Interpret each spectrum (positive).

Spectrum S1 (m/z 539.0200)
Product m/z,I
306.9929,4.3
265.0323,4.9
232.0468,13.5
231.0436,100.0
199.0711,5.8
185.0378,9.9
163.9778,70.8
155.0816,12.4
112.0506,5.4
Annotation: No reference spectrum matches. No confident formula. Low-mass fragments fit 155.0816 C7H11N2O2+, 112.0506 C4H6N3O+. Observed at 0.3 min.

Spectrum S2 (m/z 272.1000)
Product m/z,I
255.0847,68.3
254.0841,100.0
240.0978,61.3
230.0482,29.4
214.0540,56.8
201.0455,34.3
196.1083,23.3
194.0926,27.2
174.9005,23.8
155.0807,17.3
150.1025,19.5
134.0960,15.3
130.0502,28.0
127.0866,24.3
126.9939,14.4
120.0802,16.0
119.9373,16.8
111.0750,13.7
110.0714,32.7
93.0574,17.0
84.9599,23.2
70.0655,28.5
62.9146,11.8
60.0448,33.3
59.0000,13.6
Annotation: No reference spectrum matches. No confident formula. Low-mass fragments fit 150.1025 C8H12N3+, 134.0960 C9H12N+, 130.0502 C5H8NO3+, 127.0866 C6H11N2O+, 120.0802 C8H10N+, 110.0714 C5H8N3+, 70.0655 C4H8N+, 60.0448 C2H6NO+. Observed at 0.5 min.

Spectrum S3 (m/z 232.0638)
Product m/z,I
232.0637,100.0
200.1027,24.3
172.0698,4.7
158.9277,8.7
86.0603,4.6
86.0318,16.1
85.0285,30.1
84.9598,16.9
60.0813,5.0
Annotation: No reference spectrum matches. No confident formula. Low-mass fragments fit 86.0603 C4H8NO+, 85.0285 C4H5O2+, 60.0813 C3H10N+. Observed at 0.5 min.

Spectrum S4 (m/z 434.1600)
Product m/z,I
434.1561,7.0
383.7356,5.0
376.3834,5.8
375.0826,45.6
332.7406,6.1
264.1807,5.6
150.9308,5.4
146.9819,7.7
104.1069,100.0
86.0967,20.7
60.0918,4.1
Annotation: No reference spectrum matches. No confident formula. Low-mass fragments fit 104.1069 C5H14NO+, 86.0967 C5H12N+. Observed at 0.5 min.

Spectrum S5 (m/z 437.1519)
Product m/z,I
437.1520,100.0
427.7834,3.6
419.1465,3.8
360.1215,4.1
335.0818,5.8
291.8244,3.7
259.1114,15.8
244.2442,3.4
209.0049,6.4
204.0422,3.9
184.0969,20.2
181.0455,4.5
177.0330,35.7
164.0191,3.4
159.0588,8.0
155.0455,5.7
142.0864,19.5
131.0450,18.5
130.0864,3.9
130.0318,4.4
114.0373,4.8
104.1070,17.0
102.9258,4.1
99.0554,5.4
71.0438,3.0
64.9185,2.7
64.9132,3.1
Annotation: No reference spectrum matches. Tentative formulas, best first: C16H29N4O6S2+ 0.11. Low-mass fragments fit 155.0455 C6H7N2O3+, 142.0864 C7H12NO2+, 130.0864 C6H12NO2+, 104.1070 C5H14NO+, 99.0554 C4H7N2O+. Observed at 0.6 min.

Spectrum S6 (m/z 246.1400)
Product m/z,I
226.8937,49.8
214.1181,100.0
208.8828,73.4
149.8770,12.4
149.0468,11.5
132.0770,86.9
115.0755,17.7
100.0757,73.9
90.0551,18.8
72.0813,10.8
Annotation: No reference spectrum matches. No confident formula. Observed at 0.7 min.

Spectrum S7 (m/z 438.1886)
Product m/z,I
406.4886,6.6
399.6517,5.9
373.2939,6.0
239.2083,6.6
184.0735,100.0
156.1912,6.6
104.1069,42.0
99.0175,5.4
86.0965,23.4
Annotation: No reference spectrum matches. No confident formula. Low-mass fragments fit 104.1069 C5H14NO+, 86.0965 C5H12N+. Observed at 1.0 min.

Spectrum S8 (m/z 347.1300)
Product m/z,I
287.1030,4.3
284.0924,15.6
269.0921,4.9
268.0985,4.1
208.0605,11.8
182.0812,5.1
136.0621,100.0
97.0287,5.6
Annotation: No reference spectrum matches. No confident formula. Low-mass fragments fit 136.0621 C5H6N5+, 97.0287 C5H5O2+. Observed at 2.5 min.

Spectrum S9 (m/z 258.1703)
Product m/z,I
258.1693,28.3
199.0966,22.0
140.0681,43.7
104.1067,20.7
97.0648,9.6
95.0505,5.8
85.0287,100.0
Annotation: Tentatively the lipid CAR 6:1 (C13H23NO4, [M+H]+). (p = 0.61). Observed at 2.6 min.
Fragment ions: 85.0287 C4H5O2+ | 97.0648 C6H9O+ | 104.1067 C5H14NO+ | 199.0966 C10H15O4+ (C3H9N lost) | 258.1693 C13H24NO4+ (precursor)

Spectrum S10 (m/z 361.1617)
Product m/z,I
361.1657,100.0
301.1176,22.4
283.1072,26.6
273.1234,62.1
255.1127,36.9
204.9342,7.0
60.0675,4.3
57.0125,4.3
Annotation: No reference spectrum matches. No confident formula. Observed at 2.8 min.

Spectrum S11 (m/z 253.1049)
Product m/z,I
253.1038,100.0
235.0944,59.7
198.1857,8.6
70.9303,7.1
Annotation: Tentative composition C11H18NaO5+. (p = 0.84). Observed at 3.0 min.
Fragment ions: 235.0944 C11H16NaO4+ (H2O lost) | 253.1038 C11H18NaO5+ (precursor)

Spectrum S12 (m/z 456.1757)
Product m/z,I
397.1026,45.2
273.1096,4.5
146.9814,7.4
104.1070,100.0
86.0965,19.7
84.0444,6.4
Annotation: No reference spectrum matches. No confident formula. Mass differences fit C3H9N to 397.1026. Low-mass fragments fit 104.1070 C5H14NO+, 86.0965 C5H12N+, 84.0444 C4H6NO+. Observed at 3.0 min.

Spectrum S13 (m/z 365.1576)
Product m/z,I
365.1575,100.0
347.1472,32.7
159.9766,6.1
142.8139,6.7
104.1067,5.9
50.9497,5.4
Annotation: Tentative composition C17H26NaO7+. This scan alone may not settle the call. (p = 0.79). Observed at 3.3 min.
Fragment ions: 347.1472 C17H24NaO6+ (H2O lost) | 365.1575 C17H26NaO7+ (precursor)

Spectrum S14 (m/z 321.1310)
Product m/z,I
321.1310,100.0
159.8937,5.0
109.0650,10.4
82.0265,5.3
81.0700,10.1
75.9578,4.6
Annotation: Tentative composition C15H22NaO6+. (p = 0.84). Observed at 3.3 min.
Fragment ions: 81.0700 C6H9+ | 109.0650 C7H9O+ | 321.1310 C15H22NaO6+ (precursor)
Structure candidates for C15H22O6 [M+Na]+, most likely first: Phomopsolidone B, CC=C(C)C(=O)OC(C=CC(O)C(C)O)C1CCC(=O)O1 0.33 | other 0.67

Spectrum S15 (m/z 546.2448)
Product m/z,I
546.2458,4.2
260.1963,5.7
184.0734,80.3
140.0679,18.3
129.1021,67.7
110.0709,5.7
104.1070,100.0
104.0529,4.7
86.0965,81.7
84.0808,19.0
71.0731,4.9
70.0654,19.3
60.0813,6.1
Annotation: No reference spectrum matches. No confident formula. Low-mass fragments fit 129.1021 C6H13N2O+, 110.0709 C5H8N3+, 104.1070 C5H14NO+, 86.0965 C5H12N+, 84.0808 C5H10N+, 70.0654 C4H8N+, 60.0813 C3H10N+. Observed at 3.5 min.

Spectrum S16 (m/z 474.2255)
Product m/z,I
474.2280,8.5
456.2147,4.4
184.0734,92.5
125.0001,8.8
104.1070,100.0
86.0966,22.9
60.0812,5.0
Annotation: Tentative composition C22H37NO8P+. (p = 0.73). Observed at 3.8 min.
Fragment ions: 60.0812 C3H10N+ | 86.0966 C5H12N+ | 104.1070 C5H14NO+ | 125.0001 C2H6O4P+ | 184.0734 C5H15NO4P+ | 456.2147 C22H35NO7P+ (H2O lost) | 474.2280 C22H37NO8P+ (precursor)
Structure candidates for C22H37NO8P [M+H]+, most likely first: CCC=CC=CC(=O)OCC(COP(=O)(O)OCC[N+](C)(C)C)OC(=O)C=CC=CCC 0.36 | other 0.64

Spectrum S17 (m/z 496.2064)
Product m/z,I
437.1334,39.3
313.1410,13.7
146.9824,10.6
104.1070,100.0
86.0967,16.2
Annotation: Tentative composition C22H36NNaO8P+. (p = 0.56). Observed at 3.8 min.
Fragment ions: 86.0967 C5H12N+ | 104.1070 C5H14NO+ | 146.9824 C2H5NaO4P+ | 437.1334 C19H27NaO8P+ (C3H9N lost)
Structure candidates, most likely first: CCC=CC=CC(=O)OCC(COP(=O)(O)OCC[N+](C)(C)C)OC(=O)C=CC=CCC as [M+Na]+ 0.09 | CC(C)=CCc1cc(CCC(=O)OCC(O)COP(=O)([O-])OCC[N+](C)(C)C)ccc1O as [M+Na]+ (in silico) 0.03 | other 0.88

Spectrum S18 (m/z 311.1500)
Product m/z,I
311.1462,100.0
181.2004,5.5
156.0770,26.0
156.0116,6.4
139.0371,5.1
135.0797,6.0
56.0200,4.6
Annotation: The ion at 156.0770 would be the monomer if this is a proton-bound dimer. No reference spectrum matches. Tentative formulas, best first: C17H19N4O2+ 0.19. Low-mass fragments fit 156.0770 C6H10N3O2+. Observed at 4.0 min.

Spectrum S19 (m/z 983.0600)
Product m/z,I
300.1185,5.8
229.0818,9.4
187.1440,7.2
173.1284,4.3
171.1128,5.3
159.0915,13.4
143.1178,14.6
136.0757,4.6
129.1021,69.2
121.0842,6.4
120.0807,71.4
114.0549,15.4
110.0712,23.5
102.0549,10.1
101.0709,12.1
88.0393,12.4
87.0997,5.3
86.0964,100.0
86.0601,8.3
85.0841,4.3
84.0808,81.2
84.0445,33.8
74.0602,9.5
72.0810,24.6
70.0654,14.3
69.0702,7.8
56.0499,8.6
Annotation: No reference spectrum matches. No confident formula. Low-mass fragments fit 171.1128 C8H15N2O2+, 159.0915 C10H11N2+, 143.1178 C7H15N2O+, 129.1021 C6H13N2O+, 120.0807 C8H10N+, 114.0549 C5H8NO2+, 110.0712 C5H8N3+, 102.0549 C4H8NO2+, 101.0709 C4H9N2O+, 88.0393 C3H6NO2+, 86.0964 C5H12N+, 86.0601 C4H8NO+, 84.0808 C5H10N+, 84.0445 C4H6NO+, 74.0602 C3H8NO+, 72.0810 C4H10N+, 70.0654 C4H8N+, 69.0702 C5H9+, 56.0499 C3H6N+. Observed at 4.1 min.

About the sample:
Source: Mus musculus
Mass spectrometer: Q Exactive
Preparation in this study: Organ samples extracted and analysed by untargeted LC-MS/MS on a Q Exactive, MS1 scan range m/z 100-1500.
Run details: material: heart; sex: female
Dataset: ABX 3D Mouse Plates 22-28
